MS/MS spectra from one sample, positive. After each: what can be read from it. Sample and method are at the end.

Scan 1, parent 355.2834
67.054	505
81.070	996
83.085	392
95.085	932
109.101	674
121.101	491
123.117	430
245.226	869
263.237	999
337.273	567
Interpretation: Likely formula C21H38O4 ([M+H]+, ion C21H39O4+). tR 7.7 min.
Assigned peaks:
  337.273 = C21H37O3+ loss of H2O
  263.237 = C18H31O+ loss of C3H8O3
  245.226 = C18H29+
  123.117 = C9H15+
  121.101 = C9H13+
  109.101 = C8H13+
  95.085 = C7H11+
  83.085 = C6H11+
  81.070 = C6H9+
  67.054 = C5H7+

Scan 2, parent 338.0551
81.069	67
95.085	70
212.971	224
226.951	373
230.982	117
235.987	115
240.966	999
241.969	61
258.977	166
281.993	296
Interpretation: Likely inorganic or metal-containing ion. tR 7.0 min.

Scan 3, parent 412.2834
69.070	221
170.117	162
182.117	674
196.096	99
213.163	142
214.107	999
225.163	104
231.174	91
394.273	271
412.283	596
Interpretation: The ion is C26H38NO3+. Class: Prenol lipids. tR 7.6 min.
Assigned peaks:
  412.283 = C26H38NO3+ (precursor)
  394.273 = C26H36NO2+ loss of H2O
  231.174 = C16H23O+
  225.163 = C17H21+
  213.163 = C16H21+
  196.096 = C10H14NO3+
  182.117 = C10H16NO2+
  170.117 = C9H16NO2+
  69.070 = C5H9+

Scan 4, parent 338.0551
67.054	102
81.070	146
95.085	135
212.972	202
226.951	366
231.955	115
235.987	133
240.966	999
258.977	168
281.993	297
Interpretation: Likely inorganic or metal-containing ion. tR 7.4 min.

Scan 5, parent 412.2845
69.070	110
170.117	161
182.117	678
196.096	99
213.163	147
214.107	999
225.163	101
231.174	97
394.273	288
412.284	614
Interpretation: The ion is C26H38NO3+. Class: Prenol lipids. tR 7.4 min.
Assigned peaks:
  412.284 = C26H38NO3+ (precursor)
  394.273 = C26H36NO2+ loss of H2O
  231.174 = C16H23O+
  225.163 = C17H21+
  213.163 = C16H21+
  196.096 = C10H14NO3+
  182.117 = C10H16NO2+
  170.117 = C9H16NO2+
  69.070 = C5H9+

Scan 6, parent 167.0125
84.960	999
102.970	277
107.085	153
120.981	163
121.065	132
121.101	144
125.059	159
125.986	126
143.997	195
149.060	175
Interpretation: Best ion formula, uncertain: C11H3O2+. May be an in-source fragment. Some main peaks are unassigned, so the spectrum may be mixed. tR 6.9 min.

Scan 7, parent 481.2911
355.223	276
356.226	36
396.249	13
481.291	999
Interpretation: Likely formula C28H42O5 ([M+Na]+, ion C28H42NaO5+). tR 8.0 min.
Assigned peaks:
  481.291 = C28H42NaO5+ (precursor)
  355.223 = C21H32NaO3+
Chance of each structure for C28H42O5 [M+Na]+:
  30% Chaxine B, CC(C)C(C)C=CC(C)C1CCC2C(=CC(=O)OC3(C)CCC(O)CC3=O)C(=O)CCC21C
  5% CC(C)C(C)C=CC(C)C1CCC2C(=CC(=O)OC3CCC(C)(O)C(=O)C3)C(=O)CCC21C
  65% none of these

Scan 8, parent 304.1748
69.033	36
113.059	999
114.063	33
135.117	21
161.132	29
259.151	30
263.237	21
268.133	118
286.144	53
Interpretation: [M+NH4]+ of C14H22O6; a weak lead is C=C(C)C(=O)OCCOCCOCCOC(=O)C(=C)C or something close to it. Class: Carboxylic acids and derivatives. tR 7.6 min.
Assigned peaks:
  113.059 = C6H9O2+
Chance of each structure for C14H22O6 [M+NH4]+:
  39% C=C(C)C(=O)OCCOCCOCCOC(=O)C(=C)C
  61% none of these

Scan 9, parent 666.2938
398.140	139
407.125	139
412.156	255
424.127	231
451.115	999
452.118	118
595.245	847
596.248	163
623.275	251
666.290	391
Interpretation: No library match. Formula: undetermined. tR 7.7 min.

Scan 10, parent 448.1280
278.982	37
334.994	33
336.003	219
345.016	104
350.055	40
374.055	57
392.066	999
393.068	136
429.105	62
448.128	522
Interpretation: Likely metal adduct ion. tR 6.8 min.

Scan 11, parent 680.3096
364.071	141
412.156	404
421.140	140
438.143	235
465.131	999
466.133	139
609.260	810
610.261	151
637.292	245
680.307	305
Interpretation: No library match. Formula: undetermined. tR 7.4 min.

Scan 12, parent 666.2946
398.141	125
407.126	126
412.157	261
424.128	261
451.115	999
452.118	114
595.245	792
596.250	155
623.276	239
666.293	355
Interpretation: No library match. Formula: undetermined. tR 7.9 min.

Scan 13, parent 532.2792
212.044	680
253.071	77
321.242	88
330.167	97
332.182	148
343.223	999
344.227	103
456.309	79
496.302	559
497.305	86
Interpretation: Best ion formula, uncertain: C28H44ClNNaO5+. tR 7.5 min.
Assigned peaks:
  496.302 = C28H43NNaO5+ loss of HCl
  456.309 = C28H42NO4+ loss of H2ClNaO
  343.223 = C20H32NaO3+
  332.182 = C17H27NNaO4+
  330.167 = C17H25NNaO4+
  321.242 = C20H33O3+
  212.044 = C8H12ClNNaO2+

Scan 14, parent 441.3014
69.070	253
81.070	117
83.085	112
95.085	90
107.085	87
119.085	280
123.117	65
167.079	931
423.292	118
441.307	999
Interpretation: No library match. Formula: undetermined. By mass alone: 123.117 C9H15+, 119.085 C9H11+, 107.085 C8H11+, 95.085 C7H11+, 83.085 C6H11+, 81.070 C6H9+, 69.070 C5H9+. tR 6.8 min.

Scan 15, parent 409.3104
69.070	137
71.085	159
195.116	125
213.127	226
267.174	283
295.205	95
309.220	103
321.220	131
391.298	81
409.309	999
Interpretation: Best ion formula, uncertain: C28H41O2+. This scan alone may not settle the call. tR 7.7 min.
Assigned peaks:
  409.309 = C28H41O2+ (precursor)
  391.298 = C28H39O+ loss of H2O
  321.220 = C23H29O+ loss of C5H12O
  309.220 = C22H29O+
  295.205 = C21H27O+
  267.174 = C19H23O+
  213.127 = C15H17O+
  195.116 = C15H15+
  71.085 = C5H11+
  69.070 = C5H9+

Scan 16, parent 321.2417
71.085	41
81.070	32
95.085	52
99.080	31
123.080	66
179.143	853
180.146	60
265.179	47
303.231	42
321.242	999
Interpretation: Tentatively the lipid FA 20:4;O (C20H32O3, [M+H]+). tR 7.5 min.
Assigned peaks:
  321.242 = C20H33O3+ (precursor)
  303.231 = C20H31O2+ loss of H2O
  265.179 = C16H25O3+ loss of C4H8
  179.143 = C12H19O+
  123.080 = C8H11O+
  95.085 = C7H11+
  71.085 = C5H11+

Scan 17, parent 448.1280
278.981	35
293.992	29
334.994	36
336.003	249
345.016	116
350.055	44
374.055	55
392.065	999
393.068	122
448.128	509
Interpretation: Likely metal adduct ion. tR 7.1 min.

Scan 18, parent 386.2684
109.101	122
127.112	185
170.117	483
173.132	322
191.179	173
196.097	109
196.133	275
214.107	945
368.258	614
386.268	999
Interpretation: Likely formula C24H35NO3 ([M+H]+, ion C24H36NO3+). tR 7.9 min.
Assigned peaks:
  386.268 = C24H36NO3+ (precursor)
  368.258 = C24H34NO2+ loss of H2O
  196.133 = C11H18NO2+
  196.097 = C10H14NO3+
  191.179 = C14H23+
  173.132 = C13H17+
  170.117 = C9H16NO2+
  127.112 = C8H15O+
  109.101 = C8H13+

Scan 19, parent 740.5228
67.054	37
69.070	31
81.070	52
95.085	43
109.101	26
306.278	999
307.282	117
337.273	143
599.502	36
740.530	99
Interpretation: Likely formula C41H74NO8P ([M+H]+, ion C41H75NO8P+). tR 7.6 min.
Assigned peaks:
  740.530 = C41H75NO8P+ (precursor)
  337.273 = C21H37O3+
  306.278 = C20H36NO+
  95.085 = C7H11+
  81.070 = C6H9+
Chance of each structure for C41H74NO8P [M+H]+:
  30% LNAPE 18:2/N-18:2, CCCCCC=CCC=CCCCCCCCC(=O)NCCOP(=O)(O)OCC(O)COC(=O)CCCCCCCC=CCC=CCCCCC
  70% none of these

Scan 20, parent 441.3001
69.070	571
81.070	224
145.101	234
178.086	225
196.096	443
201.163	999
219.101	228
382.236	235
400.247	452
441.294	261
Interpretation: Likely formula C28H40O4 ([M+H]+, ion C28H41O4+). tR 8.0 min.
Assigned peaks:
  441.294 = C28H41O4+ (precursor)
  219.101 = C13H15O3+
  201.163 = C15H21+
  145.101 = C11H13+
  81.070 = C6H9+
  69.070 = C5H9+

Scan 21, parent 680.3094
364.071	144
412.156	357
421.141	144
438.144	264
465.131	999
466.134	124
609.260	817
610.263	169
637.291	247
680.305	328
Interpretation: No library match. Formula: undetermined. tR 7.9 min.

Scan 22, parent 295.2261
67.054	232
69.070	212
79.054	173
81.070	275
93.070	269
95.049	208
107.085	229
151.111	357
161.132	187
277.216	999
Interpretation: Tentatively the lipid FA 18:3;O (C18H30O3, [M+H]+). tR 6.9 min.
Assigned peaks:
  277.216 = C18H29O2+ loss of H2O
  161.132 = C12H17+
  151.111 = C10H15O+
  107.085 = C8H11+
  95.049 = C6H7O+
  93.070 = C7H9+
  81.070 = C6H9+
  79.054 = C6H7+
  69.070 = C5H9+
  67.054 = C5H7+

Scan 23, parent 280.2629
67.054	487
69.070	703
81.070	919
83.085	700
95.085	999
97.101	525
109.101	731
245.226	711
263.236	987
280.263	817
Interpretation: Tentatively the lipid FA 18:2 amide (C18H33NO, [M+H]+). tR 7.5 min.
Assigned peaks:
  280.263 = C18H34NO+ (precursor)
  263.236 = C18H31O+ loss of NH3
  245.226 = C18H29+ loss of H2O + NH3
  109.101 = C8H13+
  97.101 = C7H13+
  95.085 = C7H11+
  83.085 = C6H11+
  81.070 = C6H9+
  69.070 = C5H9+
  67.054 = C5H7+

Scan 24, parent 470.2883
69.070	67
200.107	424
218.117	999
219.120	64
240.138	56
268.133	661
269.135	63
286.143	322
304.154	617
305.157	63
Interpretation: Best ion formula, uncertain: C28H40NO5+. tR 7.6 min.
Assigned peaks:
  304.154 = C17H22NO4+
  286.143 = C17H20NO3+
  268.133 = C17H18NO2+
  240.138 = C16H18NO+
  218.117 = C13H16NO2+
  200.107 = C13H14NO+
  69.070 = C5H9+

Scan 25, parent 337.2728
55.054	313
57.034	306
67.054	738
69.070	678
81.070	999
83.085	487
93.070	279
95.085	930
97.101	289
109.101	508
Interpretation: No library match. Tentative formulas, best first: C21H37O3+ (score 0.89, explains 93%). Under C21H37O3+: peaks explained: 109.101 C8H13+, 97.101 C7H13+, 95.085 C7H11+, 93.070 C7H9+, 83.085 C6H11+, 81.070 C6H9+, 69.070 C5H9+, 67.054 C5H7+, 57.034 C3H5O+, 55.054 C4H7+. tR 7.5 min.

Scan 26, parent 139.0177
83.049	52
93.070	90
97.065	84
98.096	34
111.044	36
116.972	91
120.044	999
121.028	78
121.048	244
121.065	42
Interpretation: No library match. Formula: undetermined. tR 7.4 min.

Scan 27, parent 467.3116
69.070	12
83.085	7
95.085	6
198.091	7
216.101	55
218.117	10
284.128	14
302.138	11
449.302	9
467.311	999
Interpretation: The ion is C28H44NaO4+. This scan alone may not settle the call. tR 7.2 min.

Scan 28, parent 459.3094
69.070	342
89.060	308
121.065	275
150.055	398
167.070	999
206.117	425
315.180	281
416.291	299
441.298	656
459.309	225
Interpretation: Likely formula C28H42O5 ([M+H]+, ion C28H43O5+). tR 7.2 min.
Assigned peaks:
  459.309 = C28H43O5+ (precursor)
  441.298 = C28H41O4+ loss of H2O
  416.291 = C26H40O4+•
  167.070 = C9H11O3+
  121.065 = C8H9O+
  69.070 = C5H9+
Chance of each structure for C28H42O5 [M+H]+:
  9% candelalide C, C=C1CCC2C3(C)CCC(C(C)(C)O)OC3CCC2(C)C1Cc1c(OC)oc(C)c(C)c1=O
  6% Alternapyrone B, CCC(C)C=C(C)CCCC(C=C(C)C=C(C)CC(C)c1oc(=O)c(C)c(O)c1C)C(=O)O
  5% C=C1CCC2C(C)(CC(O)C=C(C)C)C(O)CCC2(C)C1Cc1c(OC)oc(C)c(C)c1=O
  80% none of these

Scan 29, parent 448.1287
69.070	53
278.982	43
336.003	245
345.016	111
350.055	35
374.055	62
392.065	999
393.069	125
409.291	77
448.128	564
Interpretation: Likely metal adduct ion. tR 7.3 min.

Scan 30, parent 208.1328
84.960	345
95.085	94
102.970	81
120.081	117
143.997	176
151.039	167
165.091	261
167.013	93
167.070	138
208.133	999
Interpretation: The ion is C12H18NO2+. Another ion of the same compound would help confirm this. tR 7.4 min.

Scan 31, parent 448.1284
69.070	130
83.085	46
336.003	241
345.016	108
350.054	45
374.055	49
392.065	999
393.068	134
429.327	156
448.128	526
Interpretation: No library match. Formula: undetermined. Neutral losses: C4H8 to 392.065. By mass alone: 69.070 C5H9+. tR 7.7 min.

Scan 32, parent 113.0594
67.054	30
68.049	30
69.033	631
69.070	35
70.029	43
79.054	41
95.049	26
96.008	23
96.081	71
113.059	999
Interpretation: [M+H-H2O]+ of C6H10O3; best candidate, uncertain: (Hydroxyethyl)methacrylate, C=C(C)C(=O)OCCO. tR 7.0 min.
Assigned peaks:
  113.059 = C6H9O2+ (precursor)
  95.049 = C6H7O+ loss of H2O
  69.070 = C5H9+ loss of CO2
  69.033 = C4H5O+ loss of C2H4O
  67.054 = C5H7+ loss of CH2O2
Chance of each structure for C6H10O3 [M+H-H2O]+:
  67% (Hydroxyethyl)methacrylate, C=C(C)C(=O)OCCO
  33% none of these

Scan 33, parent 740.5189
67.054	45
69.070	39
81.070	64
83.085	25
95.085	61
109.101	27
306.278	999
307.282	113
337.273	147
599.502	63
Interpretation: Likely formula C41H74NO8P ([M+H]+, ion C41H75NO8P+). tR 8.0 min.
Assigned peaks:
  599.502 = C39H67O4+
  337.273 = C21H37O3+
  306.278 = C20H36NO+
  95.085 = C7H11+
  81.070 = C6H9+
  67.054 = C5H7+
Chance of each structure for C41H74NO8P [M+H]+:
  30% LNAPE 18:2/N-18:2, CCCCCC=CCC=CCCCCCCCC(=O)NCCOP(=O)(O)OCC(O)COC(=O)CCCCCCCC=CCC=CCCCCC
  70% none of these

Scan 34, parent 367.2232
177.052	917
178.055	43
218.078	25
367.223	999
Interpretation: Best ion formula, uncertain: C22H32NaO3+. Class: Prenol lipids. tR 7.4 min.
Assigned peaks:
  367.223 = C22H32NaO3+ (precursor)
  177.052 = C8H10NaO3+
Chance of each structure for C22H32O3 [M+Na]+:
  19% Tricycloalternarene 4a, COC1CCC(=O)C2=C1OC1(C)CC=C(C(C)CCC=C(C)C)C1C2
  16% Tricycloalternarene 4b, COC1CCC2=C(CC3C(C(C)CCC=C(C)C)=CCC3(C)O2)C1=O
  65% none of these

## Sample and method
Organism or sample type: Alternaria
MS platform: Q Exactive
Time: 3 weeks
Method: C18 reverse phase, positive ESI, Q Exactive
Material: fungal culture extract
Extract: ethyl acetate
Study: Chemical and Genetic Fungal Diversity
Keywords: LCMS, ALTERNARIA
MassIVE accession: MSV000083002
